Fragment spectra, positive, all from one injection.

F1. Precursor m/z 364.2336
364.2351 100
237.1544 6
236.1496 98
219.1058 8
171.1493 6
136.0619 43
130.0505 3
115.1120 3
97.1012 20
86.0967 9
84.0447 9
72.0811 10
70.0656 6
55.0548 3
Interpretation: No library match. Formula: undetermined. By mass alone: 97.1012 C7H13+, 86.0967 C5H12N+, 84.0447 C4H6NO+, 72.0811 C4H10N+, 70.0656 C4H8N+. Retention 120 s.

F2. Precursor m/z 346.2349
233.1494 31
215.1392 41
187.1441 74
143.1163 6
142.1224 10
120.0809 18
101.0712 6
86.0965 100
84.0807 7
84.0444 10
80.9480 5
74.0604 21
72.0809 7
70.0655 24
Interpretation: [M+H]+ of C16H31N3O5; a weak lead is Thr-Leu-Ile, CCC(C)C(NC(=O)C(CC(C)C)NC(=O)C(N)C(C)O)C(=O)O or something close to it. Confidence 0.52. Retention 120 s.
Candidates for C16H31N3O5 [M+H]+, with the chance of each: Thr-Ile-Ile, CCC(C)C(NC(=O)C(NC(=O)C(N)C(C)O)C(C)CC)C(=O)O 0.13; Thr-Ile-Leu, CCC(C)C(NC(=O)C(N)C(C)O)C(=O)NC(CC(C)C)C(=O)O 0.07; Thr-Leu-Ile, CCC(C)C(NC(=O)C(CC(C)C)NC(=O)C(N)C(C)O)C(=O)O 0.05; not listed 0.75
Peak assignments: 70.0655 = C4H8N+; 72.0809 = C4H10N+; 74.0604 = C3H8NO+; 84.0444 = C4H6NO+; 84.0807 = C5H10N+; 86.0965 = C5H12N+; 101.0712 = C4H9N2O+; 120.0809 = C8H10N+; 142.1224 = C8H16NO+; 187.1441 = C9H19N2O2+ (C7H13NO3 lost); 215.1392 = C10H19N2O3+ (C6H13NO2 lost); 233.1494 = C10H21N2O4+ (C6H11NO lost)

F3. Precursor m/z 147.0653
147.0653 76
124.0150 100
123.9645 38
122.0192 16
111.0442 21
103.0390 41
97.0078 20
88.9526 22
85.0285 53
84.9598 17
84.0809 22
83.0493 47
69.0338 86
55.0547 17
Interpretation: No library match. Formula: undetermined. Precursor loses 2 H2O to 111.0442, CH2O2 + H2O to 83.0493. By mass alone: 103.0390 C4H7O3+, 85.0285 C4H5O2+, 84.0809 C5H10N+, 83.0493 C5H7O+, 69.0338 C4H5O+, 55.0547 C4H7+. Possible markers: 84.0809 (lysine or pipecolate immonium). Retention 120 s.

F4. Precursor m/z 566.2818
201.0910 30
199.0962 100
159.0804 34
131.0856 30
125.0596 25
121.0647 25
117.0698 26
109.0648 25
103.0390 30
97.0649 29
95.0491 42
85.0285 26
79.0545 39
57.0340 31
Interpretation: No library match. Ranked ion formulas (unconfirmed): C25H44NO13+, score 0.53. Assuming C25H44NO13+: assigned ions: 201.0910 C13H13O2+, 199.0962 C10H15O4+, 159.0804 C11H11O+, 131.0856 C10H11+, 125.0596 C7H9O2+, 121.0647 C8H9O+, 117.0698 C9H9+, 109.0648 C7H9O+, 103.0390 C4H7O3+, 97.0649 C6H9O+, 95.0491 C6H7O+, 85.0285 C4H5O2+, 79.0545 C6H7+, 57.0340 C3H5O+. Retention 120 s.

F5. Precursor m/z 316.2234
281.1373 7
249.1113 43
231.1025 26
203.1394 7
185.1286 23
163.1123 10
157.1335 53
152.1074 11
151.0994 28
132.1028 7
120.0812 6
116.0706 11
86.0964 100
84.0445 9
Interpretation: Ion C15H30N3O4+, likely [M+H]+ of C15H29N3O4; structure open. A better scan would help confirm this. Confidence 0.83. Retention 122 s.
Peak assignments: 84.0445 = C4H6NO+; 86.0964 = C5H12N+; 116.0706 = C5H10NO2+; 120.0812 = C8H10N+ (C7H20N2O4 lost); 132.1028 = C6H14NO2+ (C9H16N2O2 lost); 151.0994 = C9H13NO+•; 152.1074 = C9H14NO+ (C6H16N2O3 lost); 157.1335 = C8H17N2O+ (C7H13NO3 lost); 163.1123 = C11H15O+ (C4H15N3O3 lost); 185.1286 = C9H17N2O2+ (C6H13NO2 lost); 203.1394 = C9H19N2O3+ (C6H11NO lost)

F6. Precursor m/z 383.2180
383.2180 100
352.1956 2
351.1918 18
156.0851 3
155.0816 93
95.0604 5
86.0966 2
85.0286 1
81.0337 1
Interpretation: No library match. Ranked ion formulas (unconfirmed): C19H31N2O6+, score 0.57. The first would be C19H30N2O6 as [M+H]+. Assuming C19H31N2O6+: peaks explained: 351.1918 C18H27N2O5+, 155.0816 C7H11N2O2+, 95.0604 C5H7N2+. Precursor loses CH4O to 351.1918. Retention 123 s.

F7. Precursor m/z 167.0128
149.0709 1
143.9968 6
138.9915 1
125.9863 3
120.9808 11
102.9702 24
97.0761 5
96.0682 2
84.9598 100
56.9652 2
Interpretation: Reads as inorganic or metal-containing ion. Confidence 0.80. Retention 123 s.

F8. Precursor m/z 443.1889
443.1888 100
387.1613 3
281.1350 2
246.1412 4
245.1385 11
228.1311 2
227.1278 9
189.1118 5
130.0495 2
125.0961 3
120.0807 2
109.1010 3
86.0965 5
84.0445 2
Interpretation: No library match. Formula: undetermined. Precursor loses C6H10O5 to 281.1350. By mass alone: 130.0495 C5H8NO3+, 120.0807 C8H10N+, 109.1010 C8H13+, 86.0965 C5H12N+, 84.0445 C4H6NO+. Possible markers: 120.0807 (phenylalanine immonium), 86.0965 (leucine or isoleucine immonium), 84.0445 (glutamate or glutamine fragment). Retention 123 s.

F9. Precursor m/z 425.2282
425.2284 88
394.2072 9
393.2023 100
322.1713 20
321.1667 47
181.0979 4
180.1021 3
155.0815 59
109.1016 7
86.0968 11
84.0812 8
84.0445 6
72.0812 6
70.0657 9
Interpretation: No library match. Ranked ion formulas (unconfirmed): C21H33N2O7+, score 0.73. The first would be C21H32N2O7 as [M+H]+. Assuming C21H33N2O7+: peaks explained: 393.2023 C20H29N2O6+, 321.1667 C13H25N2O7+, 181.0979 C9H13N2O2+, 155.0815 C7H11N2O2+, 109.1016 C8H13+, 86.0968 C5H12N+, 84.0812 C5H10N+, 84.0445 C4H6NO+, 72.0812 C4H10N+, 70.0657 C4H8N+. Precursor loses CH4O to 393.2023. Retention 124 s.

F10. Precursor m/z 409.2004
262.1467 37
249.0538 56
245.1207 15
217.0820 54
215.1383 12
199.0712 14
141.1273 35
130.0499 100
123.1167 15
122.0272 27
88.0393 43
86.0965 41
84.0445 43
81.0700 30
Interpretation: Ion C17H33N2O7S+, likely [M+H]+ of C17H32N2O7S; structure open. Confidence 0.76. Retention 124 s.
Peak assignments: 81.0700 = C6H9+; 84.0445 = C4H6NO+; 86.0965 = C5H12N+; 88.0393 = C3H6NO2+; 122.0272 = C3H8NO2S+; 123.1167 = C9H15+; 130.0499 = C5H8NO3+; 141.1273 = C9H17O+; 199.0712 = C8H11N2O4+; 215.1383 = C10H19N2O3+ (C7H14O4S lost); 217.0820 = C8H13N2O5+ (C9H20O2S lost); 245.1207 = C12H21O3S+ (C5H12N2O4 lost); 249.0538 = C8H13N2O5S+ (C9H20O2 lost); 262.1467 = C12H24NO3S+ (C5H9NO4 lost)

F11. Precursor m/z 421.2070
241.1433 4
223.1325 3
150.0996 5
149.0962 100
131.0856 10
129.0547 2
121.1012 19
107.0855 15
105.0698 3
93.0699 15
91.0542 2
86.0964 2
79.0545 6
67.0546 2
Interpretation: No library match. Ranked ion formulas (unconfirmed): C20H29N4O6+, score 0.13. By mass alone: 131.0856 C10H11+, 121.1012 C9H13+, 107.0855 C8H11+, 93.0699 C7H9+, 79.0545 C6H7+. Retention 125 s.

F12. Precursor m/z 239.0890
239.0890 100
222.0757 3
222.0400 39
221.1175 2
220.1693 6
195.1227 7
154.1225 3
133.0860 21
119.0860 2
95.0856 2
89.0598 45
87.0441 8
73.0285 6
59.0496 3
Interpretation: [M+Na]+ of C10H16O5; best candidate, uncertain: Lactone G (AA-DEG), O=C1CCCCC(=O)OCCOCCO1. This ion alone may not settle the call. Confidence 0.58. Retention 125 s.
Peak assignments: 59.0496 = C3H7O+ (C7H9NaO4 lost); 73.0285 = C3H5O2+ (C7H11NaO3 lost); 87.0441 = C4H7O2+ (C6H9NaO3 lost); 89.0598 = C4H9O2+ (C6H7NaO3 lost); 119.0860 = C9H11+ (CH5NaO5 lost); 133.0860 = C6H13O3+ (C4H3NaO2 lost); 239.0890 = C10H16NaO5+ precursor

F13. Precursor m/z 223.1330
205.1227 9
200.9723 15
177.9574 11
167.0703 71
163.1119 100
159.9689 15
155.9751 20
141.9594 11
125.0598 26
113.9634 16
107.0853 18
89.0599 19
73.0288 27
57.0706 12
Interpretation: Ion C13H19O3+, likely [M+H]+ of C13H18O3; structure open. Confidence 0.76. Retention 126 s.
Peak assignments: 57.0706 = C4H9+ (C9H10O3 lost); 73.0288 = C3H5O2+ (C10H14O lost); 107.0853 = C8H11+ (C5H8O3 lost); 125.0598 = C7H9O2+ (C6H10O lost); 163.1119 = C11H15O+ (C2H4O2 lost); 167.0703 = C9H11O3+ (C4H8 lost); 205.1227 = C13H17O2+ (H2O lost)

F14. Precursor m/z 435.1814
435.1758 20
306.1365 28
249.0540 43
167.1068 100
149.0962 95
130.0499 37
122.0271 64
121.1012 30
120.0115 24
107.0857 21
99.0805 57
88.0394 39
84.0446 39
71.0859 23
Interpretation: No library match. Formula: undetermined. By mass alone: 130.0499 C5H8NO3+, 121.1012 C9H13+, 107.0857 C8H11+, 88.0394 C3H6NO2+, 84.0446 C4H6NO+, 71.0859 C5H11+. Possible markers: 84.0446 (glutamate or glutamine fragment). Retention 128 s.

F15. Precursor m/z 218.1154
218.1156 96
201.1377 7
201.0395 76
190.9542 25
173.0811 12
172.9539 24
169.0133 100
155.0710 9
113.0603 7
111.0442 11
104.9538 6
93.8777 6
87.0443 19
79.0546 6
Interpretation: Ion formula probably C11H17NNaO2+. A better scan would help confirm this. Some main peaks are unassigned, so the spectrum may be mixed. Retention 128 s.

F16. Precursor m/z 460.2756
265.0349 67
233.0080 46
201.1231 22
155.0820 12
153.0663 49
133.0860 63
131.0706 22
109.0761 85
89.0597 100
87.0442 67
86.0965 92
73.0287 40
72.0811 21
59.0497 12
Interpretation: Ion formula probably C19H42NO11+. Confidence 0.72. Retention 128 s.
Peak assignments: 59.0497 = C3H7O+; 73.0287 = C3H5O2+; 87.0442 = C4H7O2+; 89.0597 = C4H9O2+; 131.0706 = C6H11O3+; 133.0860 = C6H13O3+

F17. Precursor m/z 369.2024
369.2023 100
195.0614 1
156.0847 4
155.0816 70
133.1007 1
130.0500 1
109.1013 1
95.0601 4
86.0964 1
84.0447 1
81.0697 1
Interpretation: Ion formula probably C21H30NaO4+. This ion alone may not settle the call. Retention 128 s.

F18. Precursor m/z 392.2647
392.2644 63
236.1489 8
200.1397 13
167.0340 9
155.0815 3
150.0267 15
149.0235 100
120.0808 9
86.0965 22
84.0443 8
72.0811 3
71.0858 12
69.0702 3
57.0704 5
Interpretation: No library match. Formula: undetermined. By mass alone: 120.0808 C8H10N+, 86.0965 C5H12N+, 84.0443 C4H6NO+, 71.0858 C5H11+. Possible markers: 86.0965 (leucine or isoleucine immonium). Retention 129 s.

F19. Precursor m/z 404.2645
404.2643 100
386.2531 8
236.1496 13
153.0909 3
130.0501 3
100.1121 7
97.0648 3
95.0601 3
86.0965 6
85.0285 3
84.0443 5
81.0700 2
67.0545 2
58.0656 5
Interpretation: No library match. Ranked ion formulas (unconfirmed): C20H38NO7+, score 0.82; C21H34N5O3+, score 0.17. The first would be C20H37NO7 as [M+H]+. Assuming C20H38NO7+: fragment formulas: 386.2531 C20H36NO6+, 236.1496 C10H22NO5+, 153.0909 C9H13O2+, 130.0501 C5H8NO3+, 100.1121 C6H14N+, 97.0648 C6H9O+, 86.0965 C5H12N+, 85.0285 C4H5O2+, 84.0443 C4H6NO+, 81.0700 C6H9+, 67.0545 C5H7+, 58.0656 C3H8N+. Precursor loses H2O to 386.2531. Retention 129 s.

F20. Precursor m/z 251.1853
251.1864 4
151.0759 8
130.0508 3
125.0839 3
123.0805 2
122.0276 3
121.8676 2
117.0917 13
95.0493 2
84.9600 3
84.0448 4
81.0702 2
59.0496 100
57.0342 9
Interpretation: [M+H]+ of C12H26O5; best candidate, uncertain: Tetrapropylene glycol, CC(O)COC(C)COC(C)COC(C)CO. Class: Organooxygen compounds. Confidence 0.51. Retention 130 s.
Candidates for C12H26O5 [M+H]+, with the chance of each: Tetrapropylene glycol, CC(O)COC(C)COC(C)COC(C)CO 0.51; CC(O)COCC(C)OC(C)COCC(C)O 0.07; 1-[2-[2-(2-hydroxypropoxy)propoxy]propoxy]propan-2-ol, CC(O)COCC(C)OCC(C)OCC(C)O 0.06; 3-[3-[3-(3-hydroxypropoxy)propoxy]propoxy]propan-1-ol, OCCCOCCCOCCCOCCCO 0.04; not listed 0.32
Peak assignments: 57.0342 = C3H5O+ (C9H22O4 lost); 59.0496 = C3H7O+ (C9H20O4 lost); 117.0917 = C6H13O2+ (C6H14O3 lost); 251.1864 = C12H27O5+ precursor

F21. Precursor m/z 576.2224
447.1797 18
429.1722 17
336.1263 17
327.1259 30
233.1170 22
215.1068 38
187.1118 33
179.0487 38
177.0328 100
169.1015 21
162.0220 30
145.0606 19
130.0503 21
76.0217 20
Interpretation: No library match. Formula: undetermined. Precursor loses C5H7NO3 to 447.1797. By mass alone: 169.1015 C13H13+, 145.0606 C5H9N2O3+, 130.0503 C5H8NO3+. Retention 130 s.

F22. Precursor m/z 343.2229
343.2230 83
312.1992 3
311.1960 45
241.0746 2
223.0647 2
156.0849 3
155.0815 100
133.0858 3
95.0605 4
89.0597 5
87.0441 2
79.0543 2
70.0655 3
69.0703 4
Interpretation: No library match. Ranked ion formulas (unconfirmed): C17H31N2O5+, score 0.73. The first would be C17H30N2O5 as [M+H]+. Assuming C17H31N2O5+: main product ions: 311.1960 C16H27N2O4+, 155.0815 C7H11N2O2+, 95.0605 C5H7N2+. Precursor loses CH4O to 311.1960. Retention 131 s.

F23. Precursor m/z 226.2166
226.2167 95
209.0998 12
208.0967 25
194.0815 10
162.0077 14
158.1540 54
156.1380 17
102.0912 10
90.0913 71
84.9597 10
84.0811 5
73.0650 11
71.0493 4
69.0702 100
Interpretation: Ion C14H28NO+, likely [M+H]+ of C14H27NO; structure open. Confidence 0.87. Retention 132 s.
Peak assignments: 69.0702 = C5H9+ (C9H19NO lost); 71.0493 = C4H7O+ (C10H21N lost); 73.0650 = C4H9O+ (C10H19N lost); 84.0811 = C5H10N+ (C9H18O lost); 90.0913 = C4H12NO+ (C10H16 lost); 102.0912 = C5H12NO+ (C9H16 lost); 156.1380 = C9H18NO+ (C5H10 lost); 158.1540 = C9H20NO+ (C5H8 lost); 226.2167 = C14H28NO+ precursor

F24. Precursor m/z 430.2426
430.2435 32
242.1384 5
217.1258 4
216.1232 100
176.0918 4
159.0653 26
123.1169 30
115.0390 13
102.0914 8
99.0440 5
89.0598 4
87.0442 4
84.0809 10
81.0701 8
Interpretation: Likely COC(=O)CCC(=O)OCCN1C(C)(C)CC(OC(=O)CCC(=O)OC)CC1(C)C (C21H35NO8, [M+H]+). Class: Carboxylic acids and derivatives. Confidence 0.78. Retention 133 s.
Candidates for C21H35NO8 [M+H]+, with the chance of each: COC(=O)CCC(=O)OCCN1C(C)(C)CC(OC(=O)CCC(=O)OC)CC1(C)C 0.78; not listed 0.22
Peak assignments: 81.0701 = C6H9+; 84.0809 = C5H10N+ tetrahydropyridinium (piperidine type); 87.0442 = C4H7O2+; 99.0440 = C5H7O2+; 102.0914 = C5H12NO+; 115.0390 = C5H7O3+; 123.1169 = C9H15+; 159.0653 = C7H11O4+; 176.0918 = C7H14NO4+; 216.1232 = C10H18NO4+; 242.1384 = C12H20NO4+ (C9H16O4 lost); 430.2435 = C21H36NO8+ precursor

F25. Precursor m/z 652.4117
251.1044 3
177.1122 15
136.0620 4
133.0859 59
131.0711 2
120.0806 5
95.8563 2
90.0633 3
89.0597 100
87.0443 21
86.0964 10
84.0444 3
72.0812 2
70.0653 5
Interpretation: Likely HO-PEG14-OH, OCCOCCOCCOCCOCCOCCOCCOCCOCCOCCOCCOCCOCCOCCO (C28H58O15, [M+NH4]+). Class: Organooxygen compounds. Confidence 0.84. Retention 133 s.
Candidates for C28H58O15 [M+NH4]+, with the chance of each: HO-PEG14-OH, OCCOCCOCCOCCOCCOCCOCCOCCOCCOCCOCCOCCOCCOCCO 0.84; not listed 0.16
Peak assignments: 87.0443 = C4H7O2+; 89.0597 = C4H9O2+; 133.0859 = C6H13O3+; 177.1122 = C8H17O4+

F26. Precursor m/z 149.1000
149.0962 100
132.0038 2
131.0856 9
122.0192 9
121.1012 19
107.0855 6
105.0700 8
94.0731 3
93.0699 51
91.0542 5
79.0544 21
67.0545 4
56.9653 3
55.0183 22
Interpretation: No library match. Formula: undetermined. Retention 133 s.

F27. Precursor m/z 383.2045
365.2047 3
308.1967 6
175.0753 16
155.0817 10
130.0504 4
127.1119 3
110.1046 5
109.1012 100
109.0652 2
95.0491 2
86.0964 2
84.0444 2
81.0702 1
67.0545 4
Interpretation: Ion formula probably C18H32NaO7+. This spectrum alone may not be enough to confirm it. Confidence 0.55. Retention 134 s.
Candidates for C18H32O7 [M+Na]+, with the chance of each: Tributyl citrate, CCCCOC(=O)CC(O)(CC(=O)OCCCC)C(=O)OCCCC 0.31; tris(2-methylpropyl) 2-hydroxypropane-1,2,3-tricarboxylate, CC(C)COC(=O)CC(O)(CC(=O)OCC(C)C)C(=O)OCC(C)C 0.07; not listed 0.62
Peak assignments: 109.1012 = C8H13+; 175.0753 = C11H11O2+

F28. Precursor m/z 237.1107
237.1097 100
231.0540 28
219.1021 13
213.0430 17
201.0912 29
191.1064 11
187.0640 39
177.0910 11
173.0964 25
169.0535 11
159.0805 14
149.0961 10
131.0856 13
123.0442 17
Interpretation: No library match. Formula: undetermined. Precursor loses CH2O2 to 191.1064, C2H4O2 to 177.0910. By mass alone: 131.0856 C10H11+, 123.0442 C7H7O2+. Retention 134 s.

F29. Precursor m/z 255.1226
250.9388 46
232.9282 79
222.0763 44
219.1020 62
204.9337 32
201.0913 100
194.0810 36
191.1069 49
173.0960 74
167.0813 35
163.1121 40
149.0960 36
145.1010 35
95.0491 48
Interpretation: Ion formula probably C13H19O5+. Confidence 0.88. Retention 134 s.
Peak assignments: 95.0491 = C6H7O+ (C7H12O4 lost); 145.1010 = C11H13+ (C2H6O5 lost); 149.0960 = C10H13O+ (C3H6O4 lost); 163.1121 = C11H15O+ (C2H4O4 lost); 173.0960 = C12H13O+ (CH6O4 lost); 191.1069 = C12H15O2+ (CH2O2 + H2O lost); 201.0913 = C13H13O2+ (3 H2O lost); 219.1020 = C13H15O3+ (2 H2O lost)

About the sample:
Source given for the study: environmental samples
Mass spectrometer: Q Exactive
Preparation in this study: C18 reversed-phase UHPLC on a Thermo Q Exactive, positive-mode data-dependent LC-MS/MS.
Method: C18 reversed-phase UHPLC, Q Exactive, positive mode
Study: EMP 500 Metabolomics
Tags: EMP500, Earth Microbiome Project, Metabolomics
